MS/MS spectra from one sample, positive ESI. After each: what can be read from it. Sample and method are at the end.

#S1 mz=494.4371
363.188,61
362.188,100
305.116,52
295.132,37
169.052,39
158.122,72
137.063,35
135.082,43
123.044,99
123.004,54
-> Not annotated. Observed at 265 s.

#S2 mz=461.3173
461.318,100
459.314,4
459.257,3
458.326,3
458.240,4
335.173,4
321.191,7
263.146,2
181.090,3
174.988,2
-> Unassigned. Observed at 251 s.

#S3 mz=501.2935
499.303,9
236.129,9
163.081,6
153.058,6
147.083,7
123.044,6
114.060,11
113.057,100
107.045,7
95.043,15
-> No confident match or formula. Observed at 205 s.

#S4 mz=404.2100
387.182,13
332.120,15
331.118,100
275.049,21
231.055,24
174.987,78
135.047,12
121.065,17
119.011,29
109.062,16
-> Neutral losses: NH3 to 387.182. By mass alone: 121.065 C8H9O+. Observed at 193 s.

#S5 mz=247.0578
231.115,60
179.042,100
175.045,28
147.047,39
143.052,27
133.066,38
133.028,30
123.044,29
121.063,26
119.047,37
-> Not annotated. Observed at 196 s.

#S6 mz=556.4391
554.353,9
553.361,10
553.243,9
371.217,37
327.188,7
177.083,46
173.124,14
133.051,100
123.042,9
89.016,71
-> By mass alone: 133.051 C6H5N4+. Observed at 216 s.

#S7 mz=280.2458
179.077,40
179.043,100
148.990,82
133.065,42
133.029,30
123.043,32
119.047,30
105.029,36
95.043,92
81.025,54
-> No annotation. Observed at 203 s.

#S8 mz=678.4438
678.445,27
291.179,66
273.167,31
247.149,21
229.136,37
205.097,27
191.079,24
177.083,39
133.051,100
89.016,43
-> By mass alone: 133.051 C6H5N4+. Observed at 188 s.

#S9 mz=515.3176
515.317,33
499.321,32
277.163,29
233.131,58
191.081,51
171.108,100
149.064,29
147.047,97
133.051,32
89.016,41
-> By mass alone: 133.051 C6H5N4+. Observed at 187 s.

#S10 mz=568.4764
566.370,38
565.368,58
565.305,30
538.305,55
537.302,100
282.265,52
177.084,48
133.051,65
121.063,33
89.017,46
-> By mass alone: 133.051 C6H5N4+. Observed at 255 s.

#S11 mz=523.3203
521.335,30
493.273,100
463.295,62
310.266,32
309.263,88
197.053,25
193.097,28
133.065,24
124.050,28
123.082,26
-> By mass alone: 124.050 C5H6N3O+. Observed at 245 s.

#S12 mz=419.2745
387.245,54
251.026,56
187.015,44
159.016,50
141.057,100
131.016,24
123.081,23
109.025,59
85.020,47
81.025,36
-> No annotation. Observed at 226 s.

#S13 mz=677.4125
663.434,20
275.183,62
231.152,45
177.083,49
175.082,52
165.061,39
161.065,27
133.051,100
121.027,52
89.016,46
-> By mass alone: 133.051 C6H5N4+. Observed at 180 s.

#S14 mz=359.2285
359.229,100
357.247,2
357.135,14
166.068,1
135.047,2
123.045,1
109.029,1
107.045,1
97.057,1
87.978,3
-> By mass alone: 109.029 C6H5O2+. Observed at 293 s.

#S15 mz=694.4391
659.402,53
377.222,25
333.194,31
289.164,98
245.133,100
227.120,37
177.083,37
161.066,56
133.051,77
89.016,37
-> Neutral losses: H2O + NH3 to 659.402. By mass alone: 133.051 C6H5N4+. Observed at 179 s.

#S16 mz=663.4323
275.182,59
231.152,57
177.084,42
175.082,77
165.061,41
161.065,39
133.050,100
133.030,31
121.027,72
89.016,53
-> By mass alone: 133.050 C6H5N4+. Observed at 181 s.

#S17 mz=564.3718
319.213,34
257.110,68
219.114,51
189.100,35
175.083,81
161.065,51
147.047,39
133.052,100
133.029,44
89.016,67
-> Not annotated. Observed at 164 s.

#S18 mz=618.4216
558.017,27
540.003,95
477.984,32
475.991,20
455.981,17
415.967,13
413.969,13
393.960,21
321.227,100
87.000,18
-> Tentative composition C32H60NO10+. This spectrum alone may not be enough to confirm it. Much of the strong signal is not assigned to this ion. Observed at 219 s.

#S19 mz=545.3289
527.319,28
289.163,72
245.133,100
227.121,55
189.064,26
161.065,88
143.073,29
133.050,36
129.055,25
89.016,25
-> Neutral losses: H2O to 527.319. By mass alone: 133.050 C6H5N4+. Observed at 175 s.

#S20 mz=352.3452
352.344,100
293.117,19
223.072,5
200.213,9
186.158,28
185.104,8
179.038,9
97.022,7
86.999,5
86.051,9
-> Not annotated. Observed at 296 s.

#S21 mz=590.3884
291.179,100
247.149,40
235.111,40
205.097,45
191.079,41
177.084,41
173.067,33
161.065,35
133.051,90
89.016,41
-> By mass alone: 133.051 C6H5N4+. Observed at 188 s.

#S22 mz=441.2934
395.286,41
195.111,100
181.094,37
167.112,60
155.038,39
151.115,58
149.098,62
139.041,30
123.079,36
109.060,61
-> Neutral losses: CH2O2 to 395.286. Observed at 249 s.

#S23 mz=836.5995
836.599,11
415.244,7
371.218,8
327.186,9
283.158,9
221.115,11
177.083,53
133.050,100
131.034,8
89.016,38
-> By mass alone: 133.050 C6H5N4+, 131.034 C5H7O4+. Observed at 199 s.

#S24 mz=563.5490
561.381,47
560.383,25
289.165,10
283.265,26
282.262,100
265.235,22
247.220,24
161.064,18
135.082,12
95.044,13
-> Unknown. Observed at 234 s.

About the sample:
Source: Pseudo-nitzschia multistriata
Mass spectrometer: impact HD
Material: culture supernatant (exometabolome)
Extract: methanol; C18 solid phase extraction
Data set: Pseudo-nitzschia multistriata
Accession: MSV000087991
